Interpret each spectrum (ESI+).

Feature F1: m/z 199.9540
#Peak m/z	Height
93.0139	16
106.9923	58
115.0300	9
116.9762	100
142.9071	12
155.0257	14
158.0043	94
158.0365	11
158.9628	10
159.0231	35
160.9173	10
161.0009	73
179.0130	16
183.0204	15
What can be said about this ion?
Unknown. Eluted at 100 s.

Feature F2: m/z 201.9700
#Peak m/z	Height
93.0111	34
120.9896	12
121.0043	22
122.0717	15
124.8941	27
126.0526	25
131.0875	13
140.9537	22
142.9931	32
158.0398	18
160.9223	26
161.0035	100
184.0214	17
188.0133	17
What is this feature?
No annotation. Eluted at 103 s.

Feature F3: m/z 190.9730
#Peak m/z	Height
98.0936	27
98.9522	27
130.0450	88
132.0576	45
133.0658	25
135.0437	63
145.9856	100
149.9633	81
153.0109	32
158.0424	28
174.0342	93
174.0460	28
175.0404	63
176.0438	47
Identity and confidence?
Unknown. Eluted at 114 s.

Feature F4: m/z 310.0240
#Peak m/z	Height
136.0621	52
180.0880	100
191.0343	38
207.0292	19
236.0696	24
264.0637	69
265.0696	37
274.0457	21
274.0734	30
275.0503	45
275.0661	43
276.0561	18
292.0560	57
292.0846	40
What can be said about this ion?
Small ions: 136.0621 C5H6N5+. Eluted at 117 s.

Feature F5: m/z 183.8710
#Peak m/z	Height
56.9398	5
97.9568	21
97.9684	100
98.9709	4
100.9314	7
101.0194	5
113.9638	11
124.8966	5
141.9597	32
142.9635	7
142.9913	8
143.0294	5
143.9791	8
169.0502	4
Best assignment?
Reads as inorganic or metal-containing ion. Eluted at 119 s.

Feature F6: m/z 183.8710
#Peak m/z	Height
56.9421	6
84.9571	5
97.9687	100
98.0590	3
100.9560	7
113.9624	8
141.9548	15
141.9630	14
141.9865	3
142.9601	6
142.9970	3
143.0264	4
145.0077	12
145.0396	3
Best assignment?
Reads as inorganic or metal-containing ion. Eluted at 119 s.

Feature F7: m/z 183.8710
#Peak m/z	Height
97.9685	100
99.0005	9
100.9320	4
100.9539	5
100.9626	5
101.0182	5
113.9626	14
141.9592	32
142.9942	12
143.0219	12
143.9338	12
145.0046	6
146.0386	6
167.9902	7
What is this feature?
Reads as inorganic or metal-containing ion. Eluted at 119 s.

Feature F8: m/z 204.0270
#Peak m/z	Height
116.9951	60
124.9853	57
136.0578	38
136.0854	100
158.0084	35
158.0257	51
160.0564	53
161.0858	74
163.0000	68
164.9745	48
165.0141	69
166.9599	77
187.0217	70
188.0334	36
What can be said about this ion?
Unknown. Eluted at 121 s.

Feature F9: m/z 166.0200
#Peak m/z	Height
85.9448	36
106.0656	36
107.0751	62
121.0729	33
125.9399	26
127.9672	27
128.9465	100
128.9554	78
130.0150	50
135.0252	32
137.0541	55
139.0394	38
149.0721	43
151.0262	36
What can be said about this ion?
Unassigned. Eluted at 121 s.

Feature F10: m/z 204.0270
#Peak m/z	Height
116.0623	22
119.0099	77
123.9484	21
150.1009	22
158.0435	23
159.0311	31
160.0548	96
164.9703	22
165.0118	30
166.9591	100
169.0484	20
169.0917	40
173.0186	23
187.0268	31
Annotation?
Unassigned. Eluted at 121 s.

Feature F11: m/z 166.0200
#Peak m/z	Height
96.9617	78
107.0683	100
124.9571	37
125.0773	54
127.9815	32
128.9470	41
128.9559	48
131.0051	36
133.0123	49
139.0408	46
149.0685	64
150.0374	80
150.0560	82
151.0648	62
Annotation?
Not annotated. Eluted at 121 s.

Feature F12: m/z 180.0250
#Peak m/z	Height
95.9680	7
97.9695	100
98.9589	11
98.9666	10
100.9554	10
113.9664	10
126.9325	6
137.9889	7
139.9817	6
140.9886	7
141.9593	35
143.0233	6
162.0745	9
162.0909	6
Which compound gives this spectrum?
Reads as inorganic or metal-containing ion. Eluted at 122 s.

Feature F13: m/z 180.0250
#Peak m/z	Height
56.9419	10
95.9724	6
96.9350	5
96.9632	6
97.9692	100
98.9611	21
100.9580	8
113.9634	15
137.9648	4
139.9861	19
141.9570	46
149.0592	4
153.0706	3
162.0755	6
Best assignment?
Reads as inorganic or metal-containing ion. Eluted at 122 s.

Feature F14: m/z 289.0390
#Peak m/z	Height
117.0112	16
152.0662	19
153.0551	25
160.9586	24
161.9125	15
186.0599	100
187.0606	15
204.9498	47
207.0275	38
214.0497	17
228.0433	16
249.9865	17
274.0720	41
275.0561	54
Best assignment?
Small ions: 153.0551 C8H9O3+. Eluted at 122 s.

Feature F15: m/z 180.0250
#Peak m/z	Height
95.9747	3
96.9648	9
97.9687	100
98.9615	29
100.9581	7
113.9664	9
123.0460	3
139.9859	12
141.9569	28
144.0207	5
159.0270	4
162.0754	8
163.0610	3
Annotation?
Reads as inorganic or metal-containing ion. Eluted at 123 s.

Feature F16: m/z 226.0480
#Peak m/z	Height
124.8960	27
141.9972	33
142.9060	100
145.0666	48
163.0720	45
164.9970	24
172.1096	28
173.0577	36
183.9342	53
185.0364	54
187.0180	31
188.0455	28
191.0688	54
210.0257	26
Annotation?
No confident match or formula. Eluted at 124 s.

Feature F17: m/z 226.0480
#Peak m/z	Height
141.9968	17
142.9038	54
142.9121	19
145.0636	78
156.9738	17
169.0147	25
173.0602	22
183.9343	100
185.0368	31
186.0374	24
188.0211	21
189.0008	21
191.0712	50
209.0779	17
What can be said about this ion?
Unknown. Eluted at 125 s.

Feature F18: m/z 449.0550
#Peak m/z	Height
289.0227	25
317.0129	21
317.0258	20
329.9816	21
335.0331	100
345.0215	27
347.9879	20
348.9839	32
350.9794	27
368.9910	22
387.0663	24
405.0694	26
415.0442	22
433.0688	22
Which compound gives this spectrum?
Neutral losses: C5H8O4 to 317.0129. Candidate ion formulas, none certain: C19H12F3N4O4S+ (78% of fragment height). Eluted at 126 s.

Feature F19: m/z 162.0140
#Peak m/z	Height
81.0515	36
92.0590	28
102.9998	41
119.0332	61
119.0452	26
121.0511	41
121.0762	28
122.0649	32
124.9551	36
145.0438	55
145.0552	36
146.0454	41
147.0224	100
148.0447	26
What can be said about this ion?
No annotation. Eluted at 127 s.

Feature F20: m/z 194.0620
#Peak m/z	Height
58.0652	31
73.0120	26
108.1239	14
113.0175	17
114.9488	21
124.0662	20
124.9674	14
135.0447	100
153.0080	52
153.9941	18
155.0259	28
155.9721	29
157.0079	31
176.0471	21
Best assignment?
Unassigned. Eluted at 127 s.

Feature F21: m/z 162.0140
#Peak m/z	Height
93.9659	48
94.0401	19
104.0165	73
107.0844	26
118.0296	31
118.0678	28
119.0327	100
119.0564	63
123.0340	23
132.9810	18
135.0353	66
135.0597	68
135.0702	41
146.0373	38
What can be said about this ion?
No confident match or formula. Eluted at 127 s.

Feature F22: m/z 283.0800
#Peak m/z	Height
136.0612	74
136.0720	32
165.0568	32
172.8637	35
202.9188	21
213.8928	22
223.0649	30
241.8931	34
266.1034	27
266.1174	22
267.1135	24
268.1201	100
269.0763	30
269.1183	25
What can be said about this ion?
Not annotated. Eluted at 128 s.

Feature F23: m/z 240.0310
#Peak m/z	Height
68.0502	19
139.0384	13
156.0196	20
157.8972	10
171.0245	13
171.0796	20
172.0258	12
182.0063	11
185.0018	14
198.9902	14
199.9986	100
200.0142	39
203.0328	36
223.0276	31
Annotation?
No confident match or formula. Eluted at 134 s.

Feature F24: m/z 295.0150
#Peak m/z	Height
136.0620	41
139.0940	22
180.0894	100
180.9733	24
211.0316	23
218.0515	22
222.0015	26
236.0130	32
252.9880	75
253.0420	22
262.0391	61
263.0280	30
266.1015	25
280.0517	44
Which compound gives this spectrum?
No annotation. Eluted at 137 s.

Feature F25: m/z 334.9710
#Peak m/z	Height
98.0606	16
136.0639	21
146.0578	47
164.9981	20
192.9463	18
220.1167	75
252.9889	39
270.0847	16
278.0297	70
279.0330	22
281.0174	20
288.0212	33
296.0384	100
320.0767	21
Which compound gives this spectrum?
Small ions: 98.0606 C5H8NO+. Eluted at 137 s.

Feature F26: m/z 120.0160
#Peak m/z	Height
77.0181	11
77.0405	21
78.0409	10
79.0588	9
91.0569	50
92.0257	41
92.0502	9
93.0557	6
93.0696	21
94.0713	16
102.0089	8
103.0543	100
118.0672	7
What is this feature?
No annotation. Eluted at 137 s.

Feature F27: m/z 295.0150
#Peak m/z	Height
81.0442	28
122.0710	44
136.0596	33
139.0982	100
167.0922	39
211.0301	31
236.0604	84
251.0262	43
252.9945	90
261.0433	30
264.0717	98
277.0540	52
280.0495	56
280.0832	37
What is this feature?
Neutral losses: CO2 to 251.0262. Small ions: 81.0442 C4H5N2+. Eluted at 138 s.

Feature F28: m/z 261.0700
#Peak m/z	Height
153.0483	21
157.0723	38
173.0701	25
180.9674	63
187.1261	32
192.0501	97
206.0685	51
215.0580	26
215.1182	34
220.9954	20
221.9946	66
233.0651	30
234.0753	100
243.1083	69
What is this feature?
Not annotated. Eluted at 138 s.

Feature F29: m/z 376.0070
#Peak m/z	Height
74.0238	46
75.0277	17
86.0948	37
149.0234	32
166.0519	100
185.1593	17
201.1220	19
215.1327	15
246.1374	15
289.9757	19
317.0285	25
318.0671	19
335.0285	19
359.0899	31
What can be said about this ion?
Small ions: 74.0238 C2H4NO2+. Eluted at 139 s.

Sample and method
Source: Lecanicillium psalliotae
MS platform: Xevo TQ MS
Run details: medium: oats; strain: H35
Data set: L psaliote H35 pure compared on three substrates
